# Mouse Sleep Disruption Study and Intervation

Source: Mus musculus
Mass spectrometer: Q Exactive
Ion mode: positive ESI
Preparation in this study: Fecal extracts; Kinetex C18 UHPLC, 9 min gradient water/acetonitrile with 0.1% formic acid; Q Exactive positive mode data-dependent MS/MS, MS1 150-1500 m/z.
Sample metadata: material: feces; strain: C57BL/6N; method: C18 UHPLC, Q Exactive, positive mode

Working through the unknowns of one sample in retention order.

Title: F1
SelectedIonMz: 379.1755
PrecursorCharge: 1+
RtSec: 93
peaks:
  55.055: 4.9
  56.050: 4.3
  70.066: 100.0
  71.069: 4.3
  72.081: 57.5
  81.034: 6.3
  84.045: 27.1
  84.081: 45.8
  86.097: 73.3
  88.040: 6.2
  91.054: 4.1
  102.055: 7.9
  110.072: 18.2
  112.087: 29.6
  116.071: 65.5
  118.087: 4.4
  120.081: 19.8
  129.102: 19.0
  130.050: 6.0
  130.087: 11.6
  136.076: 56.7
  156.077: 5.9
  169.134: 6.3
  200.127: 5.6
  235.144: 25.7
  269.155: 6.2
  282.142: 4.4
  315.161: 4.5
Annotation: Low-mass fragments fit 156.077 C6H10N3O2+, 130.050 C5H8NO3+, 120.081 C8H10N+, 116.071 C5H10NO2+, 102.055 C4H8NO2+, 88.040 C3H6NO2+, 86.097 C5H12N+, 84.081 C5H10N+, 84.045 C4H6NO+, 72.081 C4H10N+, 70.066 C4H8N+. Often a marker: 120.081 (phenylalanine immonium), 86.097 (leucine or isoleucine immonium), 84.081 (lysine or pipecolate immonium); isomers are possible. No formula scored well. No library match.

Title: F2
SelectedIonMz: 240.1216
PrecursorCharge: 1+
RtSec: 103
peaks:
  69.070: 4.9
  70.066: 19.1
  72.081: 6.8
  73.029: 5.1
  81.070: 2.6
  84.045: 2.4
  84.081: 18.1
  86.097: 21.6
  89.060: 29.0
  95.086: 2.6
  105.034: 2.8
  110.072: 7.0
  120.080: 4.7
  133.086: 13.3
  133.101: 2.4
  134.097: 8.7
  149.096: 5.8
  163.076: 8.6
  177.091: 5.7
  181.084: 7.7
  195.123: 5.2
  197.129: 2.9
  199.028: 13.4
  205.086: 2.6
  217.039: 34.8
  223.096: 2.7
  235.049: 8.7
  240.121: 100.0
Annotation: Low-mass fragments fit 134.097 C9H12N+, 120.080 C8H10N+, 95.086 C7H11+, 89.060 C4H9O2+, 86.097 C5H12N+, 84.081 C5H10N+, 84.045 C4H6NO+, 81.070 C6H9+, 73.029 C3H5O2+, 72.081 C4H10N+, 70.066 C4H8N+, 69.070 C5H9+. Often a marker: 89.060 (polyethylene glycol unit), 86.097 (leucine or isoleucine immonium), 84.081 (lysine or pipecolate immonium); isomers are possible. No formula scored well. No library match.

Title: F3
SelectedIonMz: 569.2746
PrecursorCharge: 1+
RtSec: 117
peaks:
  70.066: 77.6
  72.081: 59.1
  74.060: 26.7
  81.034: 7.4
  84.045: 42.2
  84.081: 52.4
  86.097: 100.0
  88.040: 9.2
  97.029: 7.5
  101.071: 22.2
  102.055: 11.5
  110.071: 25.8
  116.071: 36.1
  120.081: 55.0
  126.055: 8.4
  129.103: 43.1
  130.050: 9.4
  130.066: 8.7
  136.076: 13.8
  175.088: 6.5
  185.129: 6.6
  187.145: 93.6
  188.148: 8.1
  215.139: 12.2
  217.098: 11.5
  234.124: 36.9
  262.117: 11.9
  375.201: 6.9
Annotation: Low-mass fragments fit 130.066 C9H8N+, 130.050 C5H8NO3+, 120.081 C8H10N+, 116.071 C5H10NO2+, 102.055 C4H8NO2+, 101.071 C4H9N2O+, 88.040 C3H6NO2+, 86.097 C5H12N+, 84.081 C5H10N+, 84.045 C4H6NO+, 74.060 C3H8NO+, 72.081 C4H10N+, 70.066 C4H8N+. Often a marker: 120.081 (phenylalanine immonium), 86.097 (leucine or isoleucine immonium), 84.081 (lysine or pipecolate immonium); isomers are possible. No formula scored well. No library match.
